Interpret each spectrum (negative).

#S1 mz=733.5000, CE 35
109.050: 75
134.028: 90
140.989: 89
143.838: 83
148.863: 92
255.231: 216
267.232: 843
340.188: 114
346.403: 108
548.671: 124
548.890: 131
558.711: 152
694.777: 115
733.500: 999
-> C39H74O10P-; most likely C39H75O10P as [M-H]-. No structure assigned. RT 345 s.
Assigned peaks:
  109.050 C3H9O4-
  255.231 C16H31O2-
  267.232 C17H31O2-
  733.500 C39H74O10P- (precursor)

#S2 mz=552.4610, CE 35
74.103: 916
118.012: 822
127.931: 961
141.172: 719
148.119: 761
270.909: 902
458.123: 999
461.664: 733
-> Tentative composition C33H62NO5-. A better scan would help confirm this. Much of the strong signal is not assigned to this ion. RT 347 s.

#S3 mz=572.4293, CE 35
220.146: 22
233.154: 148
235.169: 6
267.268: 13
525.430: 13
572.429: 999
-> Tentative composition C35H58NO5-. RT 347 s.
Assigned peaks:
  233.154 C15H21O2-
  235.169 C15H23O2-
  267.268 C18H35O-
  572.429 C35H58NO5- (precursor)

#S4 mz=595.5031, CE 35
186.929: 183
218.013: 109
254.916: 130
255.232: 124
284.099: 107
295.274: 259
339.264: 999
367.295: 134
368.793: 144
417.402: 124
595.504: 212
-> Tentatively CCCCCCCCCCCCCCCC(=O)OC(CCCCCC)CCCCCCC(=O)NC(CCCN)C(=O)O or a related isomer (C35H68N2O5, [M-H]-). RT 348 s.
Structure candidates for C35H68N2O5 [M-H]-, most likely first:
  CCCCCCCCCCCCCCCC(=O)OC(CCCCCC)CCCCCCC(=O)NC(CCCN)C(=O)O: 0.28
  CCCCCCCCCCCCCCCC(=O)OC(CCCCCCCCCCC)CC(=O)NC(CCCN)C(=O)O (in silico): 0.07
  something else: 0.65
Assigned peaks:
  255.232 C16H31O2-
  295.274 C18H35N2O-
  339.264 C19H35N2O3-
  367.295 C21H39N2O3-
  417.402 C24H53N2O3-
  595.504 C35H67N2O5- (precursor)

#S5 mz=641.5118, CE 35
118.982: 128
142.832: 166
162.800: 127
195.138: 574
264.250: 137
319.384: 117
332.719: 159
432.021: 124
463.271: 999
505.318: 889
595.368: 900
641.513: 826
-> The ion is C36H69N2O7-. This ion alone may not settle the call. Much of the strong signal is not assigned to this ion. The spectrum may be mixed. RT 349 s.

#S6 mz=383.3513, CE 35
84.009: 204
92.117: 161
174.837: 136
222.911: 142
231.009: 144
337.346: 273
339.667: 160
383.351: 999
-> Tentative composition C24H47O3-. A better scan would help confirm this. RT 350 s.

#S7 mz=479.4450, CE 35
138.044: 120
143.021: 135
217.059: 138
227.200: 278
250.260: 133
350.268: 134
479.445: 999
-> Tentative composition C31H59O3-. A better scan would help confirm this. RT 351 s.

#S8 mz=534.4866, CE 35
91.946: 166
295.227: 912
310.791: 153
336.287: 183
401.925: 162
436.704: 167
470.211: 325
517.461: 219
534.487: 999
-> Tentative composition C34H64NO3-. A better scan would help confirm this. RT 355 s.
Assigned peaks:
  295.227 C18H31O3-
  336.287 C21H38NO2-
  517.461 C34H61O3- loss of NH3
  534.487 C34H64NO3- (precursor)

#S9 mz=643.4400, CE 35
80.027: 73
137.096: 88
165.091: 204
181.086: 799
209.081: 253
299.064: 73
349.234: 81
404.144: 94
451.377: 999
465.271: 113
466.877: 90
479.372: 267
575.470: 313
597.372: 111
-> Tentative composition C35H63O10-. RT 356 s.
Assigned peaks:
  137.096 C9H13O-
  165.091 C10H13O2-
  181.086 C10H13O3-
  209.081 C11H13O4-
  349.234 C21H33O4-
  451.377 C28H51O4-
  465.271 C22H41O10-
  479.372 C29H51O5-

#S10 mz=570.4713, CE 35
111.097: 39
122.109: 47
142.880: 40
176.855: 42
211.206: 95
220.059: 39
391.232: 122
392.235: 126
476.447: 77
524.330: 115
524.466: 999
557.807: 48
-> Tentative composition C33H64NO6-. RT 356 s.
Assigned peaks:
  211.206 C14H27O-
  476.447 C31H58NO2- loss of C2H6O4
  524.466 C32H62NO4- loss of CH2O2

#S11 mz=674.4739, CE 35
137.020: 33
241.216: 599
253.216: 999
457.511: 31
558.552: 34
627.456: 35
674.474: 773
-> Probably PE 31:1, C36H70NO8P, as [M-H]-. RT 360 s.
Assigned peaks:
  241.216 C15H29O2-
  253.216 C16H29O2-
  674.474 C36H69NO8P- (precursor)

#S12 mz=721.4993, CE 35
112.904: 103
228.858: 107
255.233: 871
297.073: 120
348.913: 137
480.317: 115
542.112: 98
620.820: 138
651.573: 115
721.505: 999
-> Tentative composition C38H74O10P-. RT 362 s.
Assigned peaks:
  255.233 C16H31O2-
  721.505 C38H74O10P- (precursor)

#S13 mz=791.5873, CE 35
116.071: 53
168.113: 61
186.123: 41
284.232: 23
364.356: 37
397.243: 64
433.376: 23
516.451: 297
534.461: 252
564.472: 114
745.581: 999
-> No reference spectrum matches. No confident formula. Neutral losses: CH2O2 to 745.581. RT 363 s.

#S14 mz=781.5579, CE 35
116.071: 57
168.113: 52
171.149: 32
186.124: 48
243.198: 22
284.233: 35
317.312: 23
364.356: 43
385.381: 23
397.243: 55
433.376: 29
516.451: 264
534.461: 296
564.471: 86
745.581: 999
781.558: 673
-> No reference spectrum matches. No confident formula. Neutral losses: HCl to 745.581. RT 364 s.

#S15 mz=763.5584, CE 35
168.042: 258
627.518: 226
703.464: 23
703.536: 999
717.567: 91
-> Tentative composition C40H80N2O9P-. A better scan would help confirm this. RT 366 s.
Assigned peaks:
  168.042 C4H11NO4P-
  703.536 C38H76N2O7P- loss of C2H4O2

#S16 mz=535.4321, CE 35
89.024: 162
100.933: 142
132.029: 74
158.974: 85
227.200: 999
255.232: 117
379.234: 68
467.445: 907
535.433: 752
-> Tentative composition C31H60NaO5-. This ion alone may not settle the call. RT 367 s.
Assigned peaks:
  89.024 C3H5O3-
  227.200 C14H27O2-
  255.232 C16H31O2-
  467.445 C30H59O3- loss of CHNaO2
  535.433 C31H60NaO5- (precursor)

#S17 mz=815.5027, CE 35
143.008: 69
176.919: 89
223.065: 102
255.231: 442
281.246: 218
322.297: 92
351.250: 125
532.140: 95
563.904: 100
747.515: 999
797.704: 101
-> Tentative composition C41H77NaO12P-. RT 367 s.
Assigned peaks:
  255.231 C16H31O2-

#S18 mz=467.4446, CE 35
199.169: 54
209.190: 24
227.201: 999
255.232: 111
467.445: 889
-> C30H59O3-; most likely C30H60O3 as [M-H]-. No structure assigned. RT 368 s.
Structure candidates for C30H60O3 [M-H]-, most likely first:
  16-hydroxyhexadecyl tetradecanoate, CCCCCCCCCCCCCC(=O)OCCCCCCCCCCCCCCCCO: 0.07
  2-hydroxyhexadecyl tetradecanoate, CCCCCCCCCCCCCCC(O)COC(=O)CCCCCCCCCCCCC: 0.04
  something else: 0.89
Assigned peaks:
  199.169 C12H23O2-
  227.201 C14H27O2-
  255.232 C16H31O2-
  467.445 C30H59O3- (precursor)

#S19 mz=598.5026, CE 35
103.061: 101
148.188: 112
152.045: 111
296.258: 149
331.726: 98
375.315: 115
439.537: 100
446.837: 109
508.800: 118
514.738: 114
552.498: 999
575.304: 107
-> Tentative composition C35H68NO6-. RT 368 s.
Assigned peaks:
  296.258 C18H34NO2-
  552.498 C34H66NO4- loss of CH2O2

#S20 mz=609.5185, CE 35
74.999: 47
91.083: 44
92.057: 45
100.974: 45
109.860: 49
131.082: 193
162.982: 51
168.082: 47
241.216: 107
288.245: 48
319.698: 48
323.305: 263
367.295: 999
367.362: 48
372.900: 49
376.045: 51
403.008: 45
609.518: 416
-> [M-H]- of C36H70N2O5; probably NAOrn 15:0/16:0, CCCCCCCCCCCCCCC(=O)OC(CCCCCCCC)CCCCCCC(=O)NC(CCCN)C(=O)O or a near isomer. RT 371 s.
Structure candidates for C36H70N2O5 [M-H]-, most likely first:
  NAOrn 15:0/16:0, CCCCCCCCCCCCCCC(=O)OC(CCCCCCCC)CCCCCCC(=O)NC(CCCN)C(=O)O: 0.12
  CCCCCCCCCCCCCC(CC(=O)NC(CCCN)C(=O)O)OC(=O)CCCCCCCCCCCC(C)C (in silico): 0.06
  CC(C)CCCCCCCCCCCC(=O)OC(CCCCCCCCCCC(C)C)CC(=O)NC(CCCN)C(=O)O (in silico): 0.05
  something else: 0.77
Assigned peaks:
  131.082 C5H11N2O2-
  168.082 C12H10N-
  241.216 C15H29O2-
  323.305 C20H39N2O-
  367.295 C21H39N2O3-
  609.518 C36H69N2O5- (precursor)

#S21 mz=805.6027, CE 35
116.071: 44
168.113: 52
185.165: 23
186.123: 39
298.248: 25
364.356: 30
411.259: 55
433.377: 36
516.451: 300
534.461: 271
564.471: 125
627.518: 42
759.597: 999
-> Tentative composition C45H81N4O8-. RT 375 s.
Assigned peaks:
  116.071 C5H10NO2-
  168.113 C8H14N3O-
  411.259 C20H35N4O5-
  516.451 C32H58N3O2-
  759.597 C44H79N4O6- loss of CH2O2

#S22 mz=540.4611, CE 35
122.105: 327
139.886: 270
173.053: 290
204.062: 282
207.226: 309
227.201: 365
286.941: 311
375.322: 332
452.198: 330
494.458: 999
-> Tentative composition C32H62NO5-. Much of the strong signal is not assigned to this ion. RT 376 s.

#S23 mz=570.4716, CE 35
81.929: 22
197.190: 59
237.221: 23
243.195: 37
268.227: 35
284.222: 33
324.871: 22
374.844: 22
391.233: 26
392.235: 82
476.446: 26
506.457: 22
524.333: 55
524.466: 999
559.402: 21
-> Tentative composition C33H64NO6-. RT 377 s.
Assigned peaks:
  197.190 C13H25O-
  524.466 C32H62NO4- loss of CH2O2

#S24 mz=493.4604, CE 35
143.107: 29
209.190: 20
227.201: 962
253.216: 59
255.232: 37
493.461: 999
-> Tentative composition C32H61O3-. RT 380 s.
Structure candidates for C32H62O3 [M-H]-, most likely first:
  [(Z,12R)-12-hydroxyoctadec-9-enyl] tetradecanoate, CCCCCCCCCCCCCC(=O)OCCCCCCCCC=CCC(O)CCCCCC: 0.42
  14-hydroxytetradecyl (Z)-octadec-9-enoate, CCCCCCCCC=CCCCCCCCC(=O)OCCCCCCCCCCCCCCO: 0.04
  something else: 0.54
Assigned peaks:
  227.201 C14H27O2-
  253.216 C16H29O2-
  493.461 C32H61O3- (precursor)

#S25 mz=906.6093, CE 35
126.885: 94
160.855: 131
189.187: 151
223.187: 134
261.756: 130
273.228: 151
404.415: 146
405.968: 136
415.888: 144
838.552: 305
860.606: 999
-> Tentative composition C47H88NO15-. A better scan would help confirm this. RT 381 s.
Assigned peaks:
  838.552 C42H80NO15- loss of C5H8
  860.606 C46H86NO13- loss of CH2O2

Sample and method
Organism: Homo sapiens
Instrument: Obitrap ID-X Tribrid
Study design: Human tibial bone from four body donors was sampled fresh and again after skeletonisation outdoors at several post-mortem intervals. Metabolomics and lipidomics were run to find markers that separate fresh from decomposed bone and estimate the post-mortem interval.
Run details: method: HILIC, negative ESI, metabolomics; clinical group: deceased body donor; decomposition stage: Skeletonised; material: tibial bone; time: 219 days post-mortem
Project: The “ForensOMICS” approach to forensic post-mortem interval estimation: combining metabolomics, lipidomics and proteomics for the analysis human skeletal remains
